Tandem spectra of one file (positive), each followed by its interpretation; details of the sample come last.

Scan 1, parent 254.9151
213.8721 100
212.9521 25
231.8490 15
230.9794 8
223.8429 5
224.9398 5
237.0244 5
Reads as inorganic or metal-containing ion. RT = 6312 s CE 35.

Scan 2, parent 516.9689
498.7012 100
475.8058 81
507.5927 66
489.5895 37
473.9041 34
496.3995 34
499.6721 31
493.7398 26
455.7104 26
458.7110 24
Reads as inorganic or metal-containing ion. The spectrum may be mixed. RT = 6318 s CE 35.

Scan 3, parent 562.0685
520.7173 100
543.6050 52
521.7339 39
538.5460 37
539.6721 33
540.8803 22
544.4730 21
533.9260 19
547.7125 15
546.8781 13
Reads as inorganic or metal-containing ion. RT = 6319 s CE 35.

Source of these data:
Listed for the study as a whole: Petroselinum crispum, blank sample
Acquired on: LTQ-FT (Thermo Fisher Scientific)
Sample: cultivar: Paramount; treatment: cultivation shelf grown, 34S labeled; tissue: root; organism: Petroselinum crispum
Project: LC-MS analysis of parsley
